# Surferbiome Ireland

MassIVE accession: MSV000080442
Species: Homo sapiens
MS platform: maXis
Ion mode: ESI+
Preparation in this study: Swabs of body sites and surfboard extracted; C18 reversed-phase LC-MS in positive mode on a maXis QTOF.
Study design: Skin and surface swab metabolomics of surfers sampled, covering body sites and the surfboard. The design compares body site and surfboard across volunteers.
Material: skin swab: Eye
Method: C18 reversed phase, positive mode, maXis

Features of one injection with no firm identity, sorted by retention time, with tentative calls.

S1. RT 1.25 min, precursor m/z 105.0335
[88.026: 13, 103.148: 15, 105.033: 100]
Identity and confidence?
Tentative composition C7H5O+. May be an in-source fragment.

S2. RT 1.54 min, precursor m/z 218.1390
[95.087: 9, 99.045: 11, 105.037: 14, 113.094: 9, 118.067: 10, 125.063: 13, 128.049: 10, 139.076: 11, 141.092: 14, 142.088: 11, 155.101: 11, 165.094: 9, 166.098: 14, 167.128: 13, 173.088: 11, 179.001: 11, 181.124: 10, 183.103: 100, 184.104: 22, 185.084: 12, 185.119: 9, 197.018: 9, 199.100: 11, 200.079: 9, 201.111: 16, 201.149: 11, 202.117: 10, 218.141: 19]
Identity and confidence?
The ion is C10H20NO4+.

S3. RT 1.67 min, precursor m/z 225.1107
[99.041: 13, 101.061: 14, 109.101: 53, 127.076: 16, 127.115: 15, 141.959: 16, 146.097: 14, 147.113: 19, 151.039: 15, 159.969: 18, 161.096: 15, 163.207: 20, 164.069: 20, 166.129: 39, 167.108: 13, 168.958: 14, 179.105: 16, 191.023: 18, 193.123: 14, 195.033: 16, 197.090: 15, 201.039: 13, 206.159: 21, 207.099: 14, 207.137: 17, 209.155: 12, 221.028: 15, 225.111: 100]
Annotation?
Mass differences fit H2O to 207.099, CH2O2 to 179.105. Low-mass fragments fit 147.113 C6H15N2O2+, 146.097 C10H12N+, 127.076 C7H11O2+, 109.101 C8H13+. Formula: undetermined. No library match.

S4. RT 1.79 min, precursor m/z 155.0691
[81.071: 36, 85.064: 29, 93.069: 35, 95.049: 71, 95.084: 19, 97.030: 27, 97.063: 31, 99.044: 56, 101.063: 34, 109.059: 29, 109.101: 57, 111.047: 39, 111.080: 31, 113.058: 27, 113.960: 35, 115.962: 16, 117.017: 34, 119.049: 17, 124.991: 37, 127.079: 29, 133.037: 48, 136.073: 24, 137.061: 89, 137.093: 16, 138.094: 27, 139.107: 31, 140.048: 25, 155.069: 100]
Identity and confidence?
Mass differences fit C2H2O to 113.058, CO2 to 111.080, C2H4O2 to 95.049. Low-mass fragments fit 93.069 C7H9+. Formula: undetermined. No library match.

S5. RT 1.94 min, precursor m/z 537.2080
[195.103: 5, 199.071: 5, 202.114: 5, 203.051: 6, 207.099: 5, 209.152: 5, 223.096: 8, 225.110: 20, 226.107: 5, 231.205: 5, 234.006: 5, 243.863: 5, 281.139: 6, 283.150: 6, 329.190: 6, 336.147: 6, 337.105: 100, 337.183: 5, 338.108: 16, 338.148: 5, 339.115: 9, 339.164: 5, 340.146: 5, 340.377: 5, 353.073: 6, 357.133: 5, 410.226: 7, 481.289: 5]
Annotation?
Formula: undetermined. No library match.

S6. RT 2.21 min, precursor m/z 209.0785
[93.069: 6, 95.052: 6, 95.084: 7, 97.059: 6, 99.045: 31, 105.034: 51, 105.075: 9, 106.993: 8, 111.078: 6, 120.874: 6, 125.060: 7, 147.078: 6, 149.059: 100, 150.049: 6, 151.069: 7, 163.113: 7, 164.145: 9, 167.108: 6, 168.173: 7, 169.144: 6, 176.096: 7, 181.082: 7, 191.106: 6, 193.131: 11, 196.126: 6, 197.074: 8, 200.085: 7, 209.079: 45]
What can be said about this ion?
Tentative composition C9H14NaO4+. Estimated probability 0.59.
Peak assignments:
- 99.045 C5H7O2+
- 105.034 C7H5O+
- 111.078 C5H12NaO+ loss of C4H2O3
- 125.060 C7H9O2+ loss of C2H5NaO2
- 147.078 C8H12NaO+ loss of CH2O3
- 149.059 C9H9O2+ loss of H5NaO2
- 209.079 C9H14NaO4+ precursor

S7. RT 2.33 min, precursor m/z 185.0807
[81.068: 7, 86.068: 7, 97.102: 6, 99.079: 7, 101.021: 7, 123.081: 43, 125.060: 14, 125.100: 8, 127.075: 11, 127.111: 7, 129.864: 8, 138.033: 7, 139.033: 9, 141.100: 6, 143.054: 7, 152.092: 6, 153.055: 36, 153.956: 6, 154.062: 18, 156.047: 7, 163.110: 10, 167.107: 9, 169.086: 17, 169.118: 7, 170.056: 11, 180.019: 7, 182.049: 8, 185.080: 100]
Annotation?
Tentative composition C9H13O4+.

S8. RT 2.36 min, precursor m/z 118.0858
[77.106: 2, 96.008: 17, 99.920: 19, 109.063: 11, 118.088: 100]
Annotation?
Tentative composition C5H12NO2+. This scan alone may not settle the call.

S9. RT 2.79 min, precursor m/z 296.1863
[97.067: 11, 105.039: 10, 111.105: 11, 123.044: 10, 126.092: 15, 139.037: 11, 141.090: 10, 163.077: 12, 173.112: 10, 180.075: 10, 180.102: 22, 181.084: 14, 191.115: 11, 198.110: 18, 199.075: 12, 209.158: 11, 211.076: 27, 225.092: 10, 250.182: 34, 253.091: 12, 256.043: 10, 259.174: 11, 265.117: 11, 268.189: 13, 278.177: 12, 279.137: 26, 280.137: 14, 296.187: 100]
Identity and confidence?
Likely formula C16H25NO4 ([M+H]+, ion C16H26NO4+).

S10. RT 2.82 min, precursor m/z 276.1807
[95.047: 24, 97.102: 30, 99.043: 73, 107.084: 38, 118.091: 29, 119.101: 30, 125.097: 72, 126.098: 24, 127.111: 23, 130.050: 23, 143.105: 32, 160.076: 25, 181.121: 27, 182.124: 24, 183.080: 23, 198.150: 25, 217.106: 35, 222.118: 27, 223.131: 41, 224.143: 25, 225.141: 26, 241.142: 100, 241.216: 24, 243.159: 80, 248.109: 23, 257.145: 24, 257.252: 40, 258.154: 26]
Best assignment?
Tentative composition C13H26NO5+. This spectrum alone may not be enough to confirm it.

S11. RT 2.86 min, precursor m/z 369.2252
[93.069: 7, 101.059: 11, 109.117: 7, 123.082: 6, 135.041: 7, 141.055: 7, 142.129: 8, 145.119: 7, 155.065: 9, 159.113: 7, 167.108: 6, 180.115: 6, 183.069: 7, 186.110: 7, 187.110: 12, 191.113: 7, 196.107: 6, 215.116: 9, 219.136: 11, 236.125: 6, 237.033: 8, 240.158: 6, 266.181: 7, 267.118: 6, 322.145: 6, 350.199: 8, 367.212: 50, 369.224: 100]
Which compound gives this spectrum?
Low-mass fragments fit 167.108 C10H15O2+, 141.055 C7H9O3+. Formula: undetermined. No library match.

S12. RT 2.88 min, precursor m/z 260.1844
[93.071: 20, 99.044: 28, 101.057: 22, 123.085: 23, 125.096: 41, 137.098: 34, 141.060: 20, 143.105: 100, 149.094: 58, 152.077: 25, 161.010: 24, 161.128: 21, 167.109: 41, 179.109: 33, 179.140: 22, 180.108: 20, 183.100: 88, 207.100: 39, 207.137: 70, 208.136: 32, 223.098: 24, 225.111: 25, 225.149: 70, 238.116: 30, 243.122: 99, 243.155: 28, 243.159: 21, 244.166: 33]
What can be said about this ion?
Tentative composition C13H26NO4+. This scan alone may not settle the call. Much of the strong signal is not assigned to this ion.

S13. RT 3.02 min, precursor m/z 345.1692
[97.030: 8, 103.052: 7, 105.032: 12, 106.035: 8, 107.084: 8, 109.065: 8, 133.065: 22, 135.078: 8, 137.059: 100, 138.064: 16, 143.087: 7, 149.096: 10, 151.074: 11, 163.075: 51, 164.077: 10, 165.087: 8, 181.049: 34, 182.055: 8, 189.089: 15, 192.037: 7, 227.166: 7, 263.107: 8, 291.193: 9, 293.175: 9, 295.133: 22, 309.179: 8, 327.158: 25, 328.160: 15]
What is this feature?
Tentatively Secoisolariciresinol, COc1cc(CC(CO)C(CO)Cc2ccc(O)c(OC)c2)ccc1O (C20H26O6, [M+H-H2O]+). Likely class: Dibenzylbutane lignans. Estimated probability 0.56.
Chance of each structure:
- Secoisolariciresinol, COc1cc(CC(CO)C(CO)Cc2ccc(O)c(OC)c2)ccc1O as [M+H-H2O]+ (56%)
- 3,4-Divanillyltetrahydrofuran, COc1cc(CC2COCC2Cc2ccc(O)c(OC)c2)ccc1O as [M+H]+ (20%)
- not listed (24%)
Peak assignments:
- 109.065 C7H9O+
- 133.065 C9H9O+
- 137.059 C8H9O2+
- 149.096 C10H13O+
- 163.075 C10H11O2+
- 181.049 C9H9O4+
- 263.107 C18H15O2+ loss of C2H10O3
- 295.133 C19H19O3+ loss of CH6O2
- 327.158 C20H23O4+ loss of H2O

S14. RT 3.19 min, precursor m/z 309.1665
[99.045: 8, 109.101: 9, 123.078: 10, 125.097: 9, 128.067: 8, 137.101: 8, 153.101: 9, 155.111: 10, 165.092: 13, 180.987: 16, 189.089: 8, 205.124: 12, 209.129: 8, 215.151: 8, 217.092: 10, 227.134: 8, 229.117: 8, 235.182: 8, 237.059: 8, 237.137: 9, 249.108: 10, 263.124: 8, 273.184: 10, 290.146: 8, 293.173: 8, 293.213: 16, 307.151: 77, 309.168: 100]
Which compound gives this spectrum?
Tentative composition C15H26NaO5+. May be an in-source fragment.

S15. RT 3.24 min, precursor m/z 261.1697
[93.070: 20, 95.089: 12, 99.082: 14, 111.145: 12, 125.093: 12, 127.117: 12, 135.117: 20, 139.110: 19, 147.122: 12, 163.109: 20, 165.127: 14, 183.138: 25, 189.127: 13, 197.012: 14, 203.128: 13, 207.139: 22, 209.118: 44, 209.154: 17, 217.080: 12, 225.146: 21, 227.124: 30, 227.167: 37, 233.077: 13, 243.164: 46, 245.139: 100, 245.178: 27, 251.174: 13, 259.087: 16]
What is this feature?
Tentative composition C13H25O5+. Much of the strong signal is not assigned to this ion.

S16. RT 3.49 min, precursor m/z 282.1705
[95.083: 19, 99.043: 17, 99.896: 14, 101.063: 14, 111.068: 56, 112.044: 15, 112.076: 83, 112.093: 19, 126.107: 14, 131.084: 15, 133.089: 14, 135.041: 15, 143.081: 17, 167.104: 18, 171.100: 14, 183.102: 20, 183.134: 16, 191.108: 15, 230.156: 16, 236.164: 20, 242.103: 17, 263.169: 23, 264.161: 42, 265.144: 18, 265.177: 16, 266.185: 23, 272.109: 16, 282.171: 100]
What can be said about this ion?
Likely formula C15H23NO4 ([M+H]+, ion C15H24NO4+).

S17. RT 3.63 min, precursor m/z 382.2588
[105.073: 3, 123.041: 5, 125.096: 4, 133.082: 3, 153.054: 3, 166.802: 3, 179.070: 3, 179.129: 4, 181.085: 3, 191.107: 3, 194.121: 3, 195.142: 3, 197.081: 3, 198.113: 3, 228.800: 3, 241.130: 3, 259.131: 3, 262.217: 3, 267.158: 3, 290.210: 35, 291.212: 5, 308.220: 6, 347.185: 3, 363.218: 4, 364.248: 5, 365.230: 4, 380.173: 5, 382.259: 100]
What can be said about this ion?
Tentative composition C21H36NO5+. Estimated probability 0.82.
Chance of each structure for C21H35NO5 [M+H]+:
- 2,3-dihydroxypropyl 4-(11-hydroxyundecylamino)benzoate, O=C(OCC(O)CO)c1ccc(NCCCCCCCCCCCO)cc1 (32%)
- not listed (68%)
Peak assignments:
- 125.096 C8H13O+
- 153.054 C8H9O3+
- 179.070 C10H11O3+
- 179.129 C8H19O4+
- 191.107 C12H15O2+
- 197.081 C10H13O4+
- 198.113 C10H16NO3+
- 262.217 C17H28NO+
- 267.158 C15H23O4+
- 290.210 C18H28NO2+ loss of C3H8O3
- 308.220 C18H30NO3+ loss of C3H6O2
- 364.248 C21H34NO4+ loss of H2O
- 382.259 C21H36NO5+ precursor

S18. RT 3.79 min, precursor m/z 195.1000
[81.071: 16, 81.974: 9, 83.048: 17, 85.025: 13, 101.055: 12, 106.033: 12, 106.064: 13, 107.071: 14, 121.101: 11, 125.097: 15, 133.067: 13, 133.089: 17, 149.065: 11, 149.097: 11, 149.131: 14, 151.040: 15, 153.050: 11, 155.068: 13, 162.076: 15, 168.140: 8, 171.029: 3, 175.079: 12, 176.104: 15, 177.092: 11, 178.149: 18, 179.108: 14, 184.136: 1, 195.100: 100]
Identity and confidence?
Tentative composition C9H16NaO3+. This scan alone may not settle the call.

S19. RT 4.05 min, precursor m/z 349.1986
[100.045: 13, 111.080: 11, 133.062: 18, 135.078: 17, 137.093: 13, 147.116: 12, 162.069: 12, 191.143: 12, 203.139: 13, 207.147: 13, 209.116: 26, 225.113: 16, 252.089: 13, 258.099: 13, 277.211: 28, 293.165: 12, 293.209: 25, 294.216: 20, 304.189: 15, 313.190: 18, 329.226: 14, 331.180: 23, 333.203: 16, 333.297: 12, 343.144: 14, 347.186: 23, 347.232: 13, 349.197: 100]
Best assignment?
Tentative composition C18H30NaO5+. This ion alone may not settle the call.
